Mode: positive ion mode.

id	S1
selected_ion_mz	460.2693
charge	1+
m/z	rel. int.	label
46.0655	100	C2H8N+
60.0811	4	C3H10N+
87.0440	11	C4H7O2+
90.9783	5
119.0867	27
120.0899	7
130.0533	7
135.0799	8	C9H11O+
147.0630	2
166.0926	9
204.1837	3
212.9723	2
219.0141	3
235.7914	1
283.0666	1
287.9259	2
292.1080	2
323.8102	3
324.9461	5
339.8401	4
342.3040	1
346.9716	5
367.7994	5
383.8679	2
384.8765	1
401.8567	4
415.2041	3
427.8192	2
428.2087	3
428.2717	1
428.3519	2
END
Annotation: Tentative composition C26H38NO6+.

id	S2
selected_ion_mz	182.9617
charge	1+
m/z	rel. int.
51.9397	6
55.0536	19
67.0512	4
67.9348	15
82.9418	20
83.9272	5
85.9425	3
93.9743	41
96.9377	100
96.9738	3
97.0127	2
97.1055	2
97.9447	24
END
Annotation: Likely inorganic or metal-containing ion.

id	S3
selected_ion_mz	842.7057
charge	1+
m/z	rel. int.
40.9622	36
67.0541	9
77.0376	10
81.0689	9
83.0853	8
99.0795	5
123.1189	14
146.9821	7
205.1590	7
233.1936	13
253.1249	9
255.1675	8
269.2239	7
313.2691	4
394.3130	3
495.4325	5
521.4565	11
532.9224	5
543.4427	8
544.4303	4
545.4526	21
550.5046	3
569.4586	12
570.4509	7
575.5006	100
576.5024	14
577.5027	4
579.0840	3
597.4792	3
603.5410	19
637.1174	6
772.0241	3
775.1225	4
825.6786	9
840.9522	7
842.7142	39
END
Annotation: Fragments with one fitting formula: 83.0853 C6H11+, 67.0541 C5H7+. No formula scored well. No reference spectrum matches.

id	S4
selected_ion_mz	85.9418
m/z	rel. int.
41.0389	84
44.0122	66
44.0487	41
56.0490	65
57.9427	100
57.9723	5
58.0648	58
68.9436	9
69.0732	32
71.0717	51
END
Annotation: No formula scored well. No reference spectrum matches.

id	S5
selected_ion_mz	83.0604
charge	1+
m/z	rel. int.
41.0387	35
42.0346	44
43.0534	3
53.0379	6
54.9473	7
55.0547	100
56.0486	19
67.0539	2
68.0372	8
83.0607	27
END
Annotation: Ion formula C4H7N2+; adduct and structure open.

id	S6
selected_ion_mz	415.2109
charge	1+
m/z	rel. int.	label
58.9611	4
64.9776	23
69.0330	6	C4H5O+
90.9768	18
97.1011	3
119.0854	100	C9H11+
120.0850	4
135.0771	9
158.9637	4
164.9332	4
183.9837	8
200.9519	3
220.9373	7
234.9615	4
247.2051	5	C17H27O+ (loss of C7H4O5)
268.1101	2
283.1135	2
325.0338	1
338.8219	3
339.8201	5
354.8189	3
355.8250	7
365.3524	3
368.7960	6
369.7940	4
379.2036	9
379.3041	5
395.1867	10
END
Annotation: Tentative composition C24H31O6+.

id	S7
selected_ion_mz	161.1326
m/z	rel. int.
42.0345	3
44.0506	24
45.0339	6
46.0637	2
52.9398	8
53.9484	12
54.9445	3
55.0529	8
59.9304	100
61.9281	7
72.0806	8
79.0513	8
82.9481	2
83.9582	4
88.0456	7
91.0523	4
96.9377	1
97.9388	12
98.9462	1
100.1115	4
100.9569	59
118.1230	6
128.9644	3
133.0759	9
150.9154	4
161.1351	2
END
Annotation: No formula scored well. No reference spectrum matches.

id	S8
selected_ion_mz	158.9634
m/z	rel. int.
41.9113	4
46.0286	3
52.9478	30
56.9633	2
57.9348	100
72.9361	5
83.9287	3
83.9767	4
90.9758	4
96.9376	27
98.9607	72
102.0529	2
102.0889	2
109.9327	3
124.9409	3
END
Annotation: Likely inorganic or metal-containing ion.

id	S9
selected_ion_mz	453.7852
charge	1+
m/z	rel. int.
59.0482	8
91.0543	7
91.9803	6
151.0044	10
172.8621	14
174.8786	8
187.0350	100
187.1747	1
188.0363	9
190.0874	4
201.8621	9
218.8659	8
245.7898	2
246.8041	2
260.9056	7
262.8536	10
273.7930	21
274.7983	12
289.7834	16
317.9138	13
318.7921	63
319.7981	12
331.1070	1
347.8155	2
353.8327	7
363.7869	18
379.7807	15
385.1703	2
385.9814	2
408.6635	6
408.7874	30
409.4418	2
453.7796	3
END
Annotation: Likely inorganic or metal-containing ion.

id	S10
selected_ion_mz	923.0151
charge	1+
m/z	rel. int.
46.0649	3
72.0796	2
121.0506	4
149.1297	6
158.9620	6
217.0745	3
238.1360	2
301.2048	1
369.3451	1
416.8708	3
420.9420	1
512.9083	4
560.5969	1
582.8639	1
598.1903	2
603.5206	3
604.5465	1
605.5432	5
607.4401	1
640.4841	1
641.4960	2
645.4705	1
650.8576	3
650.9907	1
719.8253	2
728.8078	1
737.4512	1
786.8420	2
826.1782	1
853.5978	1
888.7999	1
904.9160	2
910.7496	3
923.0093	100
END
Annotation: Fragments with one fitting formula: 121.0506 C5H5N4+, 46.0649 C2H8N+. No formula scored well. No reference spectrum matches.

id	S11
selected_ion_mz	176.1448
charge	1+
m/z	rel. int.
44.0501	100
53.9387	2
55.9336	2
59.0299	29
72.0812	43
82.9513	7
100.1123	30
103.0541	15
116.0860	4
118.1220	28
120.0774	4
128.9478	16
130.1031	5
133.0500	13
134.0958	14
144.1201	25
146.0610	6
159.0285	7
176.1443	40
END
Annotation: Fragments with one fitting formula: 103.0541 C8H7+. No formula scored well. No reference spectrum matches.

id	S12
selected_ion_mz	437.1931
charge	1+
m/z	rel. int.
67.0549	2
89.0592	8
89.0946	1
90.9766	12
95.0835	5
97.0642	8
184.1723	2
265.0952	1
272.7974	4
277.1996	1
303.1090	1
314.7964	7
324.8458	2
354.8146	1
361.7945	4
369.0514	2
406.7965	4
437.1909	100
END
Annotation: Fragments with one fitting formula: 97.0642 C6H9O+, 89.0592 C4H9O2+. Commonly read as 89.0592 (polyethylene glycol unit), though other structures fit. No formula scored well. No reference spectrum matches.

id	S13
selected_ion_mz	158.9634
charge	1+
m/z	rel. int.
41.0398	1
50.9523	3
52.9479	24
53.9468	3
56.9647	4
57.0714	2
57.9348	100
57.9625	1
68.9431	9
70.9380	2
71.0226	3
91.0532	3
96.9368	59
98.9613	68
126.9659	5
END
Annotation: Likely inorganic or metal-containing ion.

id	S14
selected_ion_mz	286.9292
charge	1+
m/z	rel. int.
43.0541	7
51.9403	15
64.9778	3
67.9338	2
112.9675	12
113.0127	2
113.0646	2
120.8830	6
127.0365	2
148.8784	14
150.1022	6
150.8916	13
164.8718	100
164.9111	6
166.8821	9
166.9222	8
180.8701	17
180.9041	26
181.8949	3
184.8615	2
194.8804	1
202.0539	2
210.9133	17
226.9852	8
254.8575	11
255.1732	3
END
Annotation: Likely inorganic or metal-containing ion.

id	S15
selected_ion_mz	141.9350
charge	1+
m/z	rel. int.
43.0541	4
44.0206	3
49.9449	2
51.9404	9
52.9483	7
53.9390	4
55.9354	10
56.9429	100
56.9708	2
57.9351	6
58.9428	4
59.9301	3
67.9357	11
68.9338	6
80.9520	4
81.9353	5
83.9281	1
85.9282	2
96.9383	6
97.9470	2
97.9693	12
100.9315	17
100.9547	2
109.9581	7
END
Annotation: Likely inorganic or metal-containing ion.

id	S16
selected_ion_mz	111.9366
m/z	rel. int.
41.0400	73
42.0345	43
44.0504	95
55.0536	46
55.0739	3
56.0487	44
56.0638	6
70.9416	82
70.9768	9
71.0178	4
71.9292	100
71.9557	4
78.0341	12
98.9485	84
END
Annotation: Likely inorganic or metal-containing ion. A better scan would help confirm this.

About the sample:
Organism or sample type: Homo sapiens
Instrument: 6545 Q-TOF LC/MS
Study: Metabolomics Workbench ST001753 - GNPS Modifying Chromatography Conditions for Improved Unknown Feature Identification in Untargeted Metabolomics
Keywords: GNPS
